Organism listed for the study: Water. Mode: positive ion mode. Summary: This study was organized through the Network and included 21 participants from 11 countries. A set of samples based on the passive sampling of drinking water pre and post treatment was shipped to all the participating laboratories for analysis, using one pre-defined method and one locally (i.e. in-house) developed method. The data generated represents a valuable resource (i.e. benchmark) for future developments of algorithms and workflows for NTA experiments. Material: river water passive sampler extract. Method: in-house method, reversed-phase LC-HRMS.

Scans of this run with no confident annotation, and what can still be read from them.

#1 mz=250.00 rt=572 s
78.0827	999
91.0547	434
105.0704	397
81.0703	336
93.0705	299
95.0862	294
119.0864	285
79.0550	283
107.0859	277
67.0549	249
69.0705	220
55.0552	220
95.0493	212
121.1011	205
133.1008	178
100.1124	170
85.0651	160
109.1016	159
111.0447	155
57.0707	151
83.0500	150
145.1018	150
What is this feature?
Fragments with one fitting formula: 95.0493 C6H7O+.

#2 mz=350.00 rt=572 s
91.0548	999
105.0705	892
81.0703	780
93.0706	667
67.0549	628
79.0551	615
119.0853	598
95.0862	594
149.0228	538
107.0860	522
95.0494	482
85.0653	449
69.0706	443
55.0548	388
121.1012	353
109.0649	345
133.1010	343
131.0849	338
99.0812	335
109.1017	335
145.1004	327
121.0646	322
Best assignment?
Fragments with one fitting formula: 119.0853 C9H11+, 109.1017 C8H13+, 109.0649 C7H9O+, 107.0860 C8H11+, 95.0494 C6H7O+, 85.0653 C5H9O+, 81.0703 C6H9+.

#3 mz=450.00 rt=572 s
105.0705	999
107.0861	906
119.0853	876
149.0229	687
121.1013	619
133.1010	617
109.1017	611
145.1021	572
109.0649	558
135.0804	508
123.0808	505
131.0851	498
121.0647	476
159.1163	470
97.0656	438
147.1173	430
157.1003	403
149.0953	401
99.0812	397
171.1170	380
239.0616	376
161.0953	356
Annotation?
Fragments with one fitting formula: 171.1170 C13H15+, 147.1173 C11H15+, 119.0853 C9H11+, 109.1017 C8H13+, 109.0649 C7H9O+, 107.0861 C8H11+.
